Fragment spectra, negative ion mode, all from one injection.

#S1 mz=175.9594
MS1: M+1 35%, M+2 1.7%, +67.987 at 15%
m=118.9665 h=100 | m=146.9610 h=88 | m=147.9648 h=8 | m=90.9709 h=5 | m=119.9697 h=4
Likely inorganic or metal-containing ion. RT = 637 s CE 40.

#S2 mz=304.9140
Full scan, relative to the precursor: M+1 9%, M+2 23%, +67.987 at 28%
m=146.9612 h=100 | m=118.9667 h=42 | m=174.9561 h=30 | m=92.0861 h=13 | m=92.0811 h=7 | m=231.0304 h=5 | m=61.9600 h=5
Likely inorganic or metal-containing ion. RT = 629 s CE 40.

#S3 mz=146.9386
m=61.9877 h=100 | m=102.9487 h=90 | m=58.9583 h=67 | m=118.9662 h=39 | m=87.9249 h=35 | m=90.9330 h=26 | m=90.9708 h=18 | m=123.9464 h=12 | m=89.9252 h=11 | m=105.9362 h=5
Likely inorganic or metal-containing ion. The spectrum may be mixed. RT = 633 s CE 40.

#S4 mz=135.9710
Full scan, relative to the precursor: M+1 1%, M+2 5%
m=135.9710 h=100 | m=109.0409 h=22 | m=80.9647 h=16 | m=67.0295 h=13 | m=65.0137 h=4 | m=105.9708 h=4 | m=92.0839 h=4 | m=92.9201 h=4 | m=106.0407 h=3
C2H2NO4S-; most likely C2H3NO4S as [M-H]-. No structure assigned. RT = 636 s CE 40.

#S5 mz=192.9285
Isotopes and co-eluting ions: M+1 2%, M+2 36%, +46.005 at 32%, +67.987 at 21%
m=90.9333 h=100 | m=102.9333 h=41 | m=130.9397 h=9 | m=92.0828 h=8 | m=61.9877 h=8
Likely inorganic or metal-containing ion. RT = 628 s CE 40.

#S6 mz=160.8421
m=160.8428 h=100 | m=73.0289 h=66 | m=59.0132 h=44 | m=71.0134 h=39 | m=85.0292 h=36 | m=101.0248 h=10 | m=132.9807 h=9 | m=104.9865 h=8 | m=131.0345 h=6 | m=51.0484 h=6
Unknown. The spectrum may be mixed. RT = 624 s CE 40.

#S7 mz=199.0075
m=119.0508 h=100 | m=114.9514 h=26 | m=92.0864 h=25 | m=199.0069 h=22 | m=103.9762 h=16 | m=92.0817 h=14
C8H7O4S-; most likely C8H8O4S as [M-H]-. No structure assigned. A better scan would help confirm this. The spectrum may be mixed. RT = 631 s CE 40.
Peak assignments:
199.0069 = C8H7O4S- precursor
119.0508 = C8H7O- loss of SO3
Ranked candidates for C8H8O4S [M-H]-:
(3-ethenylphenyl)oxidanesulfonic acid, C=Cc1cccc(OS(=O)(=O)O)c1: 18%
4-vinylphenol sulfate, C=Cc1ccc(OS(=O)(=O)O)cc1: 6%
not listed: 76%

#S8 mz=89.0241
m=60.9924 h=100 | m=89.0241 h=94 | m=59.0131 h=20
C3H5O3-; most likely C3H6O3 as [M-H]-. No structure assigned. A better scan would help confirm this. The spectrum may be mixed. RT = 626 s CE 40.
Peak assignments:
89.0241 = C3H5O3- precursor
60.9924 = CHO3- loss of C2H4
59.0131 = C2H3O2- loss of CH2O
Ranked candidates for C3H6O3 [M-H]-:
Methoxyacetic acid, COCC(=O)O: 14%
2-hydroperoxypropanal, CC(C=O)OO: 11%
oxetane-2,2-diol, OC1(O)CCO1: 10%
Glyceraldehyde, O=CC(O)CO: 6%
3-hydroxypropionic acid, O=C(O)CCO: 5%
not listed: 54%

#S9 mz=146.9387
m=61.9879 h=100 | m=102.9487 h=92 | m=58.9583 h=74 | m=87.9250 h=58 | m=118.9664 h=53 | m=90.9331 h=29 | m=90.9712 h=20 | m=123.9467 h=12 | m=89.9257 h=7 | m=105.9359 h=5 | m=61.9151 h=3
Likely inorganic or metal-containing ion. RT = 622 s CE 40.

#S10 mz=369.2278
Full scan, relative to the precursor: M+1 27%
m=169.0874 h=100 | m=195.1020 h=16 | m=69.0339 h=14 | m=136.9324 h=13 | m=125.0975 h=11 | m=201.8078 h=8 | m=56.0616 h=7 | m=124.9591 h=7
[M-H]- of C20H34O6; best candidate, uncertain: TXB2, CCCCCC(O)C=CC1OC(O)CC(O)C1CC=CCCCC(=O)O. Likely class: Fatty Acyls. RT = 633 s CE 40.
Peak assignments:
195.1020 = C11H15O3-
169.0874 = C9H13O3-
125.0975 = C8H13O-
69.0339 = C4H5O-
Ranked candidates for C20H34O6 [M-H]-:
TXB2, CCCCCC(O)C=CC1OC(O)CC(O)C1CC=CCCCC(=O)O: 68%
not listed: 32%

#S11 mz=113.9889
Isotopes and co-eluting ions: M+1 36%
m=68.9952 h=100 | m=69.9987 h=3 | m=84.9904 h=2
Likely Trifluoroacetic acid, O=C(O)C(F)(F)F (C2HF3O2, [M-H]-). Likely class: Carboxylic acids and derivatives. What was isolated is the M+1 isotope of that ion. RT = 620 s CE 40.

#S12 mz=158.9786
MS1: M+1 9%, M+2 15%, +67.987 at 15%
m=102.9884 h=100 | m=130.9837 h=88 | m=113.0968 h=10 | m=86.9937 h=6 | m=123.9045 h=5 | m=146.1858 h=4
Likely magnesium adduct ion: MgC3H3O6-. RT = 635 s CE 40.

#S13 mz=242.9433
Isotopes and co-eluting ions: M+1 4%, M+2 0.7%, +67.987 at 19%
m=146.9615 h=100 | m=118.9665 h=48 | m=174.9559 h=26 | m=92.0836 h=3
Likely inorganic or metal-containing ion. RT = 626 s CE 40.

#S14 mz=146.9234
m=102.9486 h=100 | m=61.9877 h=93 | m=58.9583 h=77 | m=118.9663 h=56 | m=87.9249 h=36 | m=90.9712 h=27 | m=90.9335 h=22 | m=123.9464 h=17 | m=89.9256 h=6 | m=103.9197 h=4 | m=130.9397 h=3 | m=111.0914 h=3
Likely inorganic or metal-containing ion. The spectrum may be mixed. RT = 627 s CE 40.

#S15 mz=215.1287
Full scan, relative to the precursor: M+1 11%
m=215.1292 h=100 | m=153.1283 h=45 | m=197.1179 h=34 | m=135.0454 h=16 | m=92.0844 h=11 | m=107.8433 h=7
C11H19O4-; most likely C11H20O4 as [M-H]-. No structure assigned. Likely class: Fatty Acyls. RT = 628 s CE 40.
Peak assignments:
215.1292 = C11H19O4- precursor
197.1179 = C11H17O3- loss of H2O
153.1283 = C10H17O- loss of CH2O3
135.0454 = C8H7O2- loss of C3H12O2
Ranked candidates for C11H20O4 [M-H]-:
Undecanedioic acid, O=C(O)CCCCCCCCCC(=O)O: 28%
not listed: 72%

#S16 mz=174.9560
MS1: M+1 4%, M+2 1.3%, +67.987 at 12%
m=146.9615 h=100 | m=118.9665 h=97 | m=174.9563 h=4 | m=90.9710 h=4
Likely calcium adduct ion: CaC3H3O6-. RT = 630 s CE 40.

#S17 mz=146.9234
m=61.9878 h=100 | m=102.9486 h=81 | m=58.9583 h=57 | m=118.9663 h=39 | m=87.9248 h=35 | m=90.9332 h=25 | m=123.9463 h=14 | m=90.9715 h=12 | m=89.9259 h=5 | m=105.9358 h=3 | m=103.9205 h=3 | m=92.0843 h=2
Likely inorganic or metal-containing ion. The spectrum may be mixed. RT = 638 s CE 40.

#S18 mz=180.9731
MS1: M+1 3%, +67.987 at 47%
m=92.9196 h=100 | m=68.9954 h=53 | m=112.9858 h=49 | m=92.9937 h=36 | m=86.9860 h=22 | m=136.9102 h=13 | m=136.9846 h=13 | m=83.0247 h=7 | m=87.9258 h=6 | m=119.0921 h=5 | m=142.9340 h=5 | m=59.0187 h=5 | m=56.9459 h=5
Ion formula C3HF3NaO4-; adduct and structure open. Likely class: Carboxylic acids and derivatives. Another ion of the same compound would help confirm this. RT = 621 s CE 40.
Peak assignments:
112.9858 = C2F3O2- loss of CHNaO2
86.9860 = CHFNaO2- loss of C2F2O2
68.9954 = CF3-

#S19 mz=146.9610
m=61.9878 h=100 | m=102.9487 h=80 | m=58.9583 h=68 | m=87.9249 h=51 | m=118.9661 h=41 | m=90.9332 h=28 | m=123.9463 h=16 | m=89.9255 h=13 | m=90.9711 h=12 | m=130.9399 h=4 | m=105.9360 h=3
Likely inorganic or metal-containing ion. The spectrum may be mixed. RT = 636 s CE 40.

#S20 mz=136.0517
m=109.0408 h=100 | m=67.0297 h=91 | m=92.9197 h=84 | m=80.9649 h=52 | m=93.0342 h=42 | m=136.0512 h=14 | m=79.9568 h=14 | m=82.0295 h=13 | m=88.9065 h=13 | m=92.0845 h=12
C6H6N3O-; most likely C6H7N3O as [M-H]-. No structure assigned. The spectrum may be mixed. RT = 628 s CE 40.

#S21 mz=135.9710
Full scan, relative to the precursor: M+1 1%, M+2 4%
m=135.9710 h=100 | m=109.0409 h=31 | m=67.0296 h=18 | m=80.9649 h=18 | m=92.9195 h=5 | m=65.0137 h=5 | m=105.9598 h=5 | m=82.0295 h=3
C2H2NO4S-; most likely C2H3NO4S as [M-H]-. No structure assigned. RT = 625 s CE 40.

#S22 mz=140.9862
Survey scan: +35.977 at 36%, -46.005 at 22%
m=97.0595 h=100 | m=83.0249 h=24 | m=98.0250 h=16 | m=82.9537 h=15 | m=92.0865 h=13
Unassigned. RT = 633 s CE 40.

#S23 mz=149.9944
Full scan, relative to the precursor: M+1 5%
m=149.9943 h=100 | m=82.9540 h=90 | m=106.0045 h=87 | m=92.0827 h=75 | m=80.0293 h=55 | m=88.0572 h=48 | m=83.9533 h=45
Likely inorganic or metal-containing ion. A better scan would help confirm this. RT = 627 s CE 40.

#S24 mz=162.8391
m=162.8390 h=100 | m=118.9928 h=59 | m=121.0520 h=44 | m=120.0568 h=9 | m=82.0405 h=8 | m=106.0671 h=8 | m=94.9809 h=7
Unassigned. The spectrum may be mixed. RT = 623 s CE 40.

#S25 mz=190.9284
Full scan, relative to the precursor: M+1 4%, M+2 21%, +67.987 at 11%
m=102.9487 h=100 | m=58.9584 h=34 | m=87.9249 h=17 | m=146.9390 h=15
Likely inorganic or metal-containing ion. RT = 634 s CE 40.

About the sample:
Source: Canis lupus familiaris
MS platform: Thermo Q Exactive Orbitrap
Preparation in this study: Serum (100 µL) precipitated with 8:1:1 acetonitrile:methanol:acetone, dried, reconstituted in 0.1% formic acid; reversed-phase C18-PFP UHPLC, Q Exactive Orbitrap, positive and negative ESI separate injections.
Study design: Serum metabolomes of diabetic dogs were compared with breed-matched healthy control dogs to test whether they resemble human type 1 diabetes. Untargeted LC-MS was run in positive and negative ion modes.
Material: serum
This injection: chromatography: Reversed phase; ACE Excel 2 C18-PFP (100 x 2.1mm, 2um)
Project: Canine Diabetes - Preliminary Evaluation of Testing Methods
